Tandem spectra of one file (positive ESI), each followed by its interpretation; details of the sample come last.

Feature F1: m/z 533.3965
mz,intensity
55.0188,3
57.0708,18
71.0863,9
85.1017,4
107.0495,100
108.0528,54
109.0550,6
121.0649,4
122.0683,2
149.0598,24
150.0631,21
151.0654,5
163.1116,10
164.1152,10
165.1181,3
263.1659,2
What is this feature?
By mass alone: 107.0495 C7H7O+, 71.0863 C5H11+. Eluted at 21.7 min.

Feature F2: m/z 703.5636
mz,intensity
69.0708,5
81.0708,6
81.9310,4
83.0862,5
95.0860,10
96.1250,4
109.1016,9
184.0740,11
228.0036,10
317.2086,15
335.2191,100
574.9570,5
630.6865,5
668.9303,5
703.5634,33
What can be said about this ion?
Tentative composition C45H76NaO4+. Eluted at 22.3 min.

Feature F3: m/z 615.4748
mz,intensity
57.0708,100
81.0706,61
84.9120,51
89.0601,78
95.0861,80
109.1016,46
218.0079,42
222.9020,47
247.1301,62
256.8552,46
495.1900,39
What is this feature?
Tentative composition C40H64NaO3+. Eluted at 22.0 min.
Chance of each structure for C40H64O3 [M+Na]+: CCCCCc1cc(C)c(CCC(=O)OC2CCC3(C)C(=CCC4C3CCC3(C)C(C(C)CCCC(C)C)CCC43)C2)o1 (30%); CCCc1cc(C)c(CCCCC(=O)OC2CCC3(C)C(=CCC4C3CCC3(C)C(C(C)CCCC(C)C)CCC43)C2)o1 (in silico) (5%); something else (65%)
Fragment ions: m/z 57.0708 C4H9+; m/z 81.0706 C6H9+; m/z 95.0861 C7H11+; m/z 109.1016 C8H13+

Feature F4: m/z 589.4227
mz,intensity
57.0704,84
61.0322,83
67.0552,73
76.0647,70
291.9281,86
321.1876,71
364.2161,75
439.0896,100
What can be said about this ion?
Tentative composition C32H62O7P+. A better scan would help confirm this. Eluted at 22.1 min.

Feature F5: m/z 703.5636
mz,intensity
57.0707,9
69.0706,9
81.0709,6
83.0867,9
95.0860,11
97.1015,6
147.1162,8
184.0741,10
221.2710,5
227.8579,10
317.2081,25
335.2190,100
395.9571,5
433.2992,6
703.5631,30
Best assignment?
By mass alone: 97.1015 C7H13+, 95.0860 C7H11+, 69.0706 C5H9+. Eluted at 22.2 min.

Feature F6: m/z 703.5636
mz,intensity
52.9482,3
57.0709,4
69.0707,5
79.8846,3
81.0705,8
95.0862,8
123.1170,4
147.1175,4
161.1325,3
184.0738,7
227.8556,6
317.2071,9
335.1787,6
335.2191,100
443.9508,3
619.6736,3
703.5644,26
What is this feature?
Tentative composition C45H76NaO4+. Eluted at 22.4 min.

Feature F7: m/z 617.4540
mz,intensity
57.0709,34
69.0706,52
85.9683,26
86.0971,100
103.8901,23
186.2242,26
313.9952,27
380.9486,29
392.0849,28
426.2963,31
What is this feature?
By mass alone: 86.0971 C5H12N+, 69.0706 C5H9+. Eluted at 22.1 min.

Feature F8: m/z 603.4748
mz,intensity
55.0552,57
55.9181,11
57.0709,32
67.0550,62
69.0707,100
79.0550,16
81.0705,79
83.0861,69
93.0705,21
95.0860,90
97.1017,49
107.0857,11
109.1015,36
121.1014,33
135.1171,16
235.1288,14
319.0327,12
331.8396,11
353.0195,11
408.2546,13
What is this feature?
By mass alone: 135.1171 C10H15+, 121.1014 C9H13+, 109.1015 C8H13+, 107.0857 C8H11+, 97.1017 C7H13+, 95.0860 C7H11+, 93.0705 C7H9+, 83.0861 C6H11+, 81.0705 C6H9+, 79.0550 C6H7+, 67.0550 C5H7+. Eluted at 21.9 min.

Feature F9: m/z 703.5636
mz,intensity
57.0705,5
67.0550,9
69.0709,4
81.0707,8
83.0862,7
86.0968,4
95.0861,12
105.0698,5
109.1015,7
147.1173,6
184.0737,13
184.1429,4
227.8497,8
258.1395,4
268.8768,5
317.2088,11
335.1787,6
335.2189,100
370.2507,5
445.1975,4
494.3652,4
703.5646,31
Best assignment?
Tentative composition C45H76NaO4+. Eluted at 22.1 min.

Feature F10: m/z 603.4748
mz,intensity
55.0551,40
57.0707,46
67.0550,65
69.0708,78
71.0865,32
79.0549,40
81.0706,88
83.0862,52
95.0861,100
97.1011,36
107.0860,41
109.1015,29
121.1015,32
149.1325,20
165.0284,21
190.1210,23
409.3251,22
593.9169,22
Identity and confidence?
By mass alone: 121.1015 C9H13+, 109.1015 C8H13+, 107.0860 C8H11+, 97.1011 C7H13+, 95.0861 C7H11+, 83.0862 C6H11+, 81.0706 C6H9+, 79.0549 C6H7+. Eluted at 22.4 min.

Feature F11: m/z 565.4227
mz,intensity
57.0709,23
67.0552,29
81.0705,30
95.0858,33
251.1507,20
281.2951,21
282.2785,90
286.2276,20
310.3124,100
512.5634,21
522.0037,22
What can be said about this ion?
By mass alone: 95.0858 C7H11+, 81.0705 C6H9+. Eluted at 21.9 min.

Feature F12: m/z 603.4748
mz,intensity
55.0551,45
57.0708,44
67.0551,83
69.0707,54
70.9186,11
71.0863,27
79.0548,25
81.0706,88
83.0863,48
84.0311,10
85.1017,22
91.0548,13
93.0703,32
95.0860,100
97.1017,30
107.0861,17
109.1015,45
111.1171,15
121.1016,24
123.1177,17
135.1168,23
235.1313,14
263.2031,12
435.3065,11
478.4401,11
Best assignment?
By mass alone: 123.1177 C9H15+, 121.1016 C9H13+, 111.1171 C8H15+, 109.1015 C8H13+, 107.0861 C8H11+, 97.1017 C7H13+, 95.0860 C7H11+, 93.0703 C7H9+, 91.0548 C7H7+, 85.1017 C6H13+, 83.0863 C6H11+, 81.0706 C6H9+, 79.0548 C6H7+. Eluted at 22.3 min.

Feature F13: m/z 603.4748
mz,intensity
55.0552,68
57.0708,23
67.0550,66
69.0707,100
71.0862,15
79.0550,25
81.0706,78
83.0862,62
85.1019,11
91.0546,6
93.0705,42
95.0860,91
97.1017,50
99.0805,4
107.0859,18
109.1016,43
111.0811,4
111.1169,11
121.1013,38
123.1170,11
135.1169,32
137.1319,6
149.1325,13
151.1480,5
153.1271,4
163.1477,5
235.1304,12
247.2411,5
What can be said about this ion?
By mass alone: 135.1169 C10H15+, 123.1170 C9H15+, 121.1013 C9H13+, 111.1169 C8H15+, 109.1016 C8H13+, 107.0859 C8H11+, 97.1017 C7H13+, 95.0860 C7H11+, 93.0705 C7H9+, 91.0546 C7H7+, 85.1019 C6H13+, 83.0862 C6H11+, 81.0706 C6H9+, 79.0550 C6H7+, 71.0862 C5H11+. Eluted at 22.1 min.

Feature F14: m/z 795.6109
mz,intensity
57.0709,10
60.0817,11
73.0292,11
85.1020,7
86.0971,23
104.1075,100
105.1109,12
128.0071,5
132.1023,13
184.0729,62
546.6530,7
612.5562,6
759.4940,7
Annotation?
By mass alone: 132.1023 C6H14NO2+, 104.1075 C5H14NO+, 86.0971 C5H12N+, 85.1020 C6H13+. Eluted at 22.3 min.

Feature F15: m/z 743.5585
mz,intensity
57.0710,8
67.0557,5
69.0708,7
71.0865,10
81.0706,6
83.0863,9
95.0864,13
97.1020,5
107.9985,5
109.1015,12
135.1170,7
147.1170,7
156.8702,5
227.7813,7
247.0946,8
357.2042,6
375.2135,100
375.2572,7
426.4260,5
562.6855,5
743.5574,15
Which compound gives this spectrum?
By mass alone: 147.1170 C11H15+, 135.1170 C10H15+, 109.1015 C8H13+, 97.1020 C7H13+, 83.0863 C6H11+, 81.0706 C6H9+. Eluted at 21.9 min.

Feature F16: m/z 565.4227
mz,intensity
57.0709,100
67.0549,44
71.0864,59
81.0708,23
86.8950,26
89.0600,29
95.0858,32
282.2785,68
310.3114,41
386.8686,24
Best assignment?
By mass alone: 95.0858 C7H11+, 89.0600 C4H9O2+, 67.0549 C5H7+. Eluted at 22.4 min.

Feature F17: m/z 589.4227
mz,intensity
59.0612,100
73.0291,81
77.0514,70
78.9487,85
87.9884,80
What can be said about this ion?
Tentative composition C32H62O7P+. A better scan would help confirm this. Eluted at 21.8 min.

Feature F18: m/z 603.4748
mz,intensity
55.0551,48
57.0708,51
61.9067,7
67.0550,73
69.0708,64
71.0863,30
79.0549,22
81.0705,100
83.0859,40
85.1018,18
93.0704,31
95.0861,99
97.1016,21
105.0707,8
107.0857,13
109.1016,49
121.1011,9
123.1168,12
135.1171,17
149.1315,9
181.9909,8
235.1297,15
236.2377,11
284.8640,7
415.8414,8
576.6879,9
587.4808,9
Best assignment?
By mass alone: 135.1171 C10H15+, 109.1016 C8H13+, 107.0857 C8H11+, 105.0707 C8H9+, 97.1016 C7H13+, 95.0861 C7H11+, 93.0704 C7H9+, 85.1018 C6H13+, 83.0859 C6H11+, 81.0705 C6H9+, 79.0549 C6H7+, 71.0863 C5H11+. Eluted at 22.3 min.

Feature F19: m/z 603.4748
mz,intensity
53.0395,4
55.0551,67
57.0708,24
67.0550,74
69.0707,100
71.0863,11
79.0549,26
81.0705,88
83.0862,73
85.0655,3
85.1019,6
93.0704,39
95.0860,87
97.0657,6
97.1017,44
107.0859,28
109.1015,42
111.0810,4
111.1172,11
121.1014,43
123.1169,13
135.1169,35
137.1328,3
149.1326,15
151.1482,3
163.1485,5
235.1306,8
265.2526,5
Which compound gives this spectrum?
By mass alone: 135.1169 C10H15+, 123.1169 C9H15+, 121.1014 C9H13+, 111.1172 C8H15+, 109.1015 C8H13+, 107.0859 C8H11+, 97.1017 C7H13+, 95.0860 C7H11+, 93.0704 C7H9+, 85.1019 C6H13+, 83.0862 C6H11+, 81.0705 C6H9+, 79.0549 C6H7+. Eluted at 22.1 min.

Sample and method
Organism: Homo sapiens
MS platform: Q Exactive Plus
Sample metadata: material: blood plasma; clinical group: lean, no diabetes; extract: MTBE/methanol
Project: Epilipidomics platform for holistic profiling of oxidized complex lipids in blood plasma of obese individuals
